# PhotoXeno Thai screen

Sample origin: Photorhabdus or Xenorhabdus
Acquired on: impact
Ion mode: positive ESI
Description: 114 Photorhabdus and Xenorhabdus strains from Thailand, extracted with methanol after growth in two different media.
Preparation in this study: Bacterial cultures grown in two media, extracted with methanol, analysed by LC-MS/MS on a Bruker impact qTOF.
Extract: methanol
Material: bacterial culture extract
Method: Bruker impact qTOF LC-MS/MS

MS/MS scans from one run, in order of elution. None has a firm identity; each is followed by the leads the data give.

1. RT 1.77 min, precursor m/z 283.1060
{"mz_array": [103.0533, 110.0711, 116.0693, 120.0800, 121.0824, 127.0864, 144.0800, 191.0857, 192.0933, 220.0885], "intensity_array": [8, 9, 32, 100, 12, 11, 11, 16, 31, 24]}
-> [M+Na]+ of C14H16N2O3; probably cyclo(tyrosyl-prolyl), O=C1NC(Cc2ccc(O)cc2)C(=O)N2CCCC12 or a near isomer. Likely class: Carboxylic acids and derivatives. Another ion of the same compound would help confirm this. Confidence 0.83.
Fragment ions: m/z 103.0533 C8H7+; m/z 116.0693 C5H10NO2+; m/z 120.0800 C8H10N+; m/z 127.0864 C6H11N2O+; m/z 144.0800 C10H10N+

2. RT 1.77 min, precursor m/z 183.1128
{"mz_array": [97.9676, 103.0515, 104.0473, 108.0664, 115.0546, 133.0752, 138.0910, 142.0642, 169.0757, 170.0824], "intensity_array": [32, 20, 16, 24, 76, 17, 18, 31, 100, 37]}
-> Tentative composition C9H15N2O2+. Much of the strong signal is not assigned to this ion.

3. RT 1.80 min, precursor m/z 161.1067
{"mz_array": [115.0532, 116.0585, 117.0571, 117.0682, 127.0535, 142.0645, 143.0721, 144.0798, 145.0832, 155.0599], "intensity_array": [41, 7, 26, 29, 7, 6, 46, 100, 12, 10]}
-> Likely Tryptamine, NCCc1c[nH]c2ccccc12 (C10H12N2, [M+H]+). Likely class: Indoles and derivatives. Confidence 0.83.
Fragment ions: m/z 115.0532 C9H7+; m/z 117.0571 C8H7N+•; m/z 117.0682 C9H9+; m/z 143.0721 C10H9N+•; m/z 144.0798 C10H10N+
Possible structures for C10H12N2 [M+H]+ (probability): Tryptamine, NCCc1c[nH]c2ccccc12 (0.83); other (0.17)

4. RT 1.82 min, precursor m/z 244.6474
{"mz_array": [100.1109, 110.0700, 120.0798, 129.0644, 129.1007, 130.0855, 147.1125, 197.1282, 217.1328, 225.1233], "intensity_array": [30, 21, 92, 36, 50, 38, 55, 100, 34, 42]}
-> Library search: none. No confident formula.

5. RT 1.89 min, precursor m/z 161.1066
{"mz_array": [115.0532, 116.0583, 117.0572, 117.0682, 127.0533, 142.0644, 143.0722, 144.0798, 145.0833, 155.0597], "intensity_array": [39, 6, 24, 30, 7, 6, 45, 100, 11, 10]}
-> Likely Tryptamine, NCCc1c[nH]c2ccccc12 (C10H12N2, [M+H]+). Likely class: Indoles and derivatives. Confidence 0.83.
Fragment ions: m/z 115.0532 C9H7+; m/z 117.0572 C8H7N+•; m/z 117.0682 C9H9+; m/z 143.0722 C10H9N+•; m/z 144.0798 C10H10N+
Possible structures for C10H12N2 [M+H]+ (probability): Tryptamine, NCCc1c[nH]c2ccccc12 (0.83); other (0.17)

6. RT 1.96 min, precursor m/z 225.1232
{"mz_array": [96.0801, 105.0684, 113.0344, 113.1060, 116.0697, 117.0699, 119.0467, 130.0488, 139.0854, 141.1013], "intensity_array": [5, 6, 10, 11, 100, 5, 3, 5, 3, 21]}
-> C11H17N2O3+; most likely C11H16N2O3 as [M+H]+. No structure assigned. Confidence 0.75.
Fragment ions: m/z 96.0801 C6H10N+; m/z 105.0684 C8H9+; m/z 113.0344 C4H5N2O2+; m/z 113.1060 C6H13N2+; m/z 116.0697 C5H10NO2+; m/z 117.0699 C9H9+; m/z 130.0488 C5H8NO3+; m/z 141.1013 C7H13N2O+

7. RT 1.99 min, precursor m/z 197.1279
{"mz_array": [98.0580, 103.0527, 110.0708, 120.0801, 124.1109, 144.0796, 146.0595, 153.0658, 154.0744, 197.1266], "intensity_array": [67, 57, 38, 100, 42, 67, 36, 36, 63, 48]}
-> Tentative composition C10H17N2O2+.

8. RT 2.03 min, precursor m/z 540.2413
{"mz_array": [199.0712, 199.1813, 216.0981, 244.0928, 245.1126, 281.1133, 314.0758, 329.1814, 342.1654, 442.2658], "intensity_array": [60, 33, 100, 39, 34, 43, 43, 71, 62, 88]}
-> Tentative composition C20H39N5O10P+. A better scan would help confirm this. Confidence 0.59.
Fragment ions: m/z 442.2658 C20H36N5O6+
